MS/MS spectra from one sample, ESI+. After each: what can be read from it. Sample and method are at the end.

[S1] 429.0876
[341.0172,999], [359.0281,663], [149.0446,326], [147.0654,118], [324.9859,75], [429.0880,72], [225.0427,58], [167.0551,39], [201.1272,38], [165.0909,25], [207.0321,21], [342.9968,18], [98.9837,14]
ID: Reads as siloxane background ion. Estimated probability 0.95. Retention time: 50.3 min.

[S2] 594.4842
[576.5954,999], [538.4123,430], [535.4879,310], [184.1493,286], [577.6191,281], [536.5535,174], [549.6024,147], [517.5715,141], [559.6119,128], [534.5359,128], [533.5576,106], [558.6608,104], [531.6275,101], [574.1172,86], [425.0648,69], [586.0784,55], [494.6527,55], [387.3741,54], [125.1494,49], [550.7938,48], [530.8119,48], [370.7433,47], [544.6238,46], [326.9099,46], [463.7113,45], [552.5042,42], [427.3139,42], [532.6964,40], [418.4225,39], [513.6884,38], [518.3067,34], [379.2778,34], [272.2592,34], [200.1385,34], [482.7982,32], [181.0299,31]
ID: Ion formula C32H69NO6P+; adduct and structure open. A better scan would help confirm this. Retention time: 50.1 min.

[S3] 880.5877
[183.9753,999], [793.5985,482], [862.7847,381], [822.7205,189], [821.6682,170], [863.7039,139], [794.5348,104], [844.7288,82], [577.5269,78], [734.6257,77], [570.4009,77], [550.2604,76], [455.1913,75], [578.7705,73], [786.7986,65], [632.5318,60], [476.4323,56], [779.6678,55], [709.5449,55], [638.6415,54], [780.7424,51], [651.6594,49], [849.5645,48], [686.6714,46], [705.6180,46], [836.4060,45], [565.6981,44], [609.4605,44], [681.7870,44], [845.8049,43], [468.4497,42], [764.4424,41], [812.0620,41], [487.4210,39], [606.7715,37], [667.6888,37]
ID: Best ion formula, uncertain: C45H87NO13P+. Retention time: 50.2 min.

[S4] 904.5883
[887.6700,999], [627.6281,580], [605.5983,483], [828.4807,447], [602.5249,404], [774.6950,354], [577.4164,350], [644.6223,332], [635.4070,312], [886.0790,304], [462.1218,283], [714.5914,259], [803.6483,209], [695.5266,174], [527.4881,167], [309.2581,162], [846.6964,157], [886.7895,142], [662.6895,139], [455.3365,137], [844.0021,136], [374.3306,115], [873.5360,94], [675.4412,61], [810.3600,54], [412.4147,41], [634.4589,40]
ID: Best ion formula, uncertain: C47H87NO13P+. Retention time: 49.8 min.

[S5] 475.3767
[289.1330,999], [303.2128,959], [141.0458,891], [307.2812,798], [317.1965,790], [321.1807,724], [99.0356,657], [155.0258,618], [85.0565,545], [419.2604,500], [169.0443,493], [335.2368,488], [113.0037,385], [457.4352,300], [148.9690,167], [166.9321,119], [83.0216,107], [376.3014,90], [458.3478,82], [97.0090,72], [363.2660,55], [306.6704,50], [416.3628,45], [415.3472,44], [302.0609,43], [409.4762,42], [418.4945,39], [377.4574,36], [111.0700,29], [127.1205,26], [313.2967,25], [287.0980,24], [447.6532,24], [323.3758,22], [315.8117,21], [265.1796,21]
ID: Ion formula C30H51O4+; adduct and structure open. A better scan would help confirm this. Some main peaks are unassigned, so the spectrum may be mixed. Retention time: 50.5 min.

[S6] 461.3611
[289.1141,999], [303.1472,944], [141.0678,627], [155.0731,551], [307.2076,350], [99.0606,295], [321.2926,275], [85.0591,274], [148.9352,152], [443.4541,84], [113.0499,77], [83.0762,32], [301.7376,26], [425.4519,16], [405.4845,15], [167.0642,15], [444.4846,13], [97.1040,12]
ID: Ion formula C29H49O4+; adduct and structure open. A better scan would help confirm this. Some main peaks are unassigned, so the spectrum may be mixed. Retention time: 50.2 min.

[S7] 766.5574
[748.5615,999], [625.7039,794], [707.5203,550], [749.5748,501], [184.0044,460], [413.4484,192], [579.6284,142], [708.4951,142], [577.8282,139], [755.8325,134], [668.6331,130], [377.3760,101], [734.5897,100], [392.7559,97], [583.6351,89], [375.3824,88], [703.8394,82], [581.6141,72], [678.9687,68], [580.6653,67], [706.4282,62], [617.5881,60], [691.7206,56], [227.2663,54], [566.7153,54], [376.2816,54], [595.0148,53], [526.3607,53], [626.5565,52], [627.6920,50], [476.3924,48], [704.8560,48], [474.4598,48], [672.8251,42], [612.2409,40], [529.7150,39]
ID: Best ion formula, uncertain: C40H81NO10P+. Some main peaks are unassigned, so the spectrum may be mixed. Retention time: 49.6 min.

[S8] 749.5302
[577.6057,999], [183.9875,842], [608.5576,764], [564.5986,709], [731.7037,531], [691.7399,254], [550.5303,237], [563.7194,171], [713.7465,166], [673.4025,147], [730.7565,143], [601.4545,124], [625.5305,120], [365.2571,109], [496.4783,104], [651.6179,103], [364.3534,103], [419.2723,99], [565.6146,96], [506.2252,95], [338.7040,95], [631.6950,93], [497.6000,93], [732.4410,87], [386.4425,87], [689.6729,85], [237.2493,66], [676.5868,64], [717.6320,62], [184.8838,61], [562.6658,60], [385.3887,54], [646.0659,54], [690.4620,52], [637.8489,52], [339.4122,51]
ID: Best ion formula, uncertain: C40H78O10P+. A better scan would help confirm this. Some main peaks are unassigned, so the spectrum may be mixed. Retention time: 49.8 min.

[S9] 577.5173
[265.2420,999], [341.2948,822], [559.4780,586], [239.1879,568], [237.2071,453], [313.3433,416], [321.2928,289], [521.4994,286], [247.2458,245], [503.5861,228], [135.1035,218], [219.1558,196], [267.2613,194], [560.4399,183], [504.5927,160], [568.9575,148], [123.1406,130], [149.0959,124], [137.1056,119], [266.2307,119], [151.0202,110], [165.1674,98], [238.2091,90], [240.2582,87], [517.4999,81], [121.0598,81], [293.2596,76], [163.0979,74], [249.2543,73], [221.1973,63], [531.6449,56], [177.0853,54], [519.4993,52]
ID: Ion formula C37H69O4+; adduct and structure open. A better scan would help confirm this. Retention time: 50.5 min.

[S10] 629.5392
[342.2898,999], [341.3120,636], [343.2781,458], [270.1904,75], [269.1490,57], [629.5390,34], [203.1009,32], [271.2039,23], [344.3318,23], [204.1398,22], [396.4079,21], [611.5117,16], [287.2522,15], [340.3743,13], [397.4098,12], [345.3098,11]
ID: Best ion formula, uncertain: C41H71O4+. The selected precursor is its M+2 isotope peak. Retention time: 49.9 min.

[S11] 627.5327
[341.3044,999] = C21H41O3+, [627.5334,364] = precursor, [95.0851,250] = C7H11+, [203.1792,191] = C15H23+, [119.0853,188] = C9H11+, [133.1010,166] = C10H13+, [109.1009,157] = C8H13+, [91.0538,156] = C7H7+, [105.0696,137] = C8H9+, [395.3148,93] = C24H43O4+, [97.1008,92] = C7H13+, [93.0695,90] = C7H9+, [123.1166,82] = C9H15+, [121.1009,77] = C9H13+, [147.1167,74] = C11H15+, [131.0853,73] = C10H11+, [107.0852,65] = C8H11+, [269.2260,59] = C20H29+, [171.1166,59] = C13H15+, [117.0696,58] = C9H9+, [145.1010,53] = C11H13+, [267.2678,52] = C18H35O+, [161.1324,46] = C12H17+, [137.1323,46] = C10H17+, [157.1009,45] = C12H13+, [111.1166,44] = C8H15+, [175.1479,41] = C13H19+, [135.1167,36], [185.1324,36], [97.0644,33], [339.2888,30], [143.0852,30], [129.0697,29], [123.0802,29], [285.2783,28], [287.2368,26]
ID: Best ion formula, uncertain: C41H71O4+. Retention time: 49.7 min.

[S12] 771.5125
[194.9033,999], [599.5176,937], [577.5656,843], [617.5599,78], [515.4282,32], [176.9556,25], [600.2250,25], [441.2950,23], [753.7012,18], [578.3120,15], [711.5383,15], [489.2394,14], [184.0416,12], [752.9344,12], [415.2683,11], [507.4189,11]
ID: Best ion formula, uncertain: C42H76O10P+. A better scan would help confirm this. Some main peaks are unassigned, so the spectrum may be mixed. Retention time: 49.6 min.

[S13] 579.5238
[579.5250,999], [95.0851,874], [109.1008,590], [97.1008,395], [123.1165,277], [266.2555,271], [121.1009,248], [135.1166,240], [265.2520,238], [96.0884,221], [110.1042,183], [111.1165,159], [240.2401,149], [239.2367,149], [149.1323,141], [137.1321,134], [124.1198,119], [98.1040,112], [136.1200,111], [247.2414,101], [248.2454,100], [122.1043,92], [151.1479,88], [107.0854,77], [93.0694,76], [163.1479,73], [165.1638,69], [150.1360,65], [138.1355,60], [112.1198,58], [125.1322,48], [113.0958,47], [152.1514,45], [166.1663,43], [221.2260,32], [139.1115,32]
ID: Fragments with one fitting formula: 165.1638 C12H21+, 163.1479 C12H19+, 151.1479 C11H19+, 149.1323 C11H17+, 137.1321 C10H17+, 135.1166 C10H15+, 125.1322 C9H17+, 123.1165 C9H15+, 121.1009 C9H13+, 113.0958 C7H13O+, 111.1165 C8H15+, 109.1008 C8H13+, 107.0854 C8H11+, 97.1008 C7H13+, 95.0851 C7H11+, 93.0694 C7H9+. Tentative formulas, best first: C39H67N2O+ (score 0.14, explains 66%). Retention time: 49.7 min.

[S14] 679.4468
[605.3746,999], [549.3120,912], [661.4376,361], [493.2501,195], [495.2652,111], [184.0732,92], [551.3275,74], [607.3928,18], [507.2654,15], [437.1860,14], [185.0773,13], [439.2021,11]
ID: Precursor loses H2O to 661.4376. Tentative formulas, best first: C42H64O5P+ (score 0.59, explains 94%); C32H63N4O11+ (score 0.14, explains 97%). Top candidate: [M+H]+ of C42H63O5P. Assuming C42H64O5P+: fragment formulas: 661.4376 C42H62O4P+, 605.3746 C38H54O4P+, 551.3275 C34H48O4P+, 549.3120 C34H46O4P+, 495.2652 C30H40O4P+, 493.2501 C30H38O4P+. Retention time: 50.1 min.

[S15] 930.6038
[287.0092,999] = C14H8O5P+, [484.3804,450], [483.4044,394] = C29H55O5+, [469.4884,371], [470.4253,305], [912.8972,256], [653.5935,189], [913.7242,175], [872.6188,122], [870.6041,88], [647.3997,87], [814.6304,61] = C46H89NO8P+, [842.6622,60], [896.6787,48], [813.7416,43], [667.5397,40], [594.4050,40], [910.6252,36], [745.8130,34], [352.1392,34], [383.3609,32], [643.6272,29], [688.8087,29], [836.7420,29], [784.6579,28], [726.6699,27], [364.2785,26], [811.5583,25], [902.5161,25], [471.2883,24], [770.1196,24], [654.7164,22], [829.2802,22], [648.4689,21], [589.5118,21], [637.4920,21]
ID: Tentatively the lipid PI 40:5 (C49H85O13P, [M+NH4]+). Estimated probability 0.62. Retention time: 50.6 min.

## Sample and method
Organism: Homo sapiens
MS platform: LTQ Orbitrap Velos
Study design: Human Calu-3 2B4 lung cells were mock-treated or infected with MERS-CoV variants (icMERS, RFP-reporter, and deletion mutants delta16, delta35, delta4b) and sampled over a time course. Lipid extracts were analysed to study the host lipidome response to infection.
Treatment: MERS-CoV delta35 mutant infection
Time: 0 hours
Method: lipidomics, positive mode
Material: Calu-3 2B4 cells
Dataset: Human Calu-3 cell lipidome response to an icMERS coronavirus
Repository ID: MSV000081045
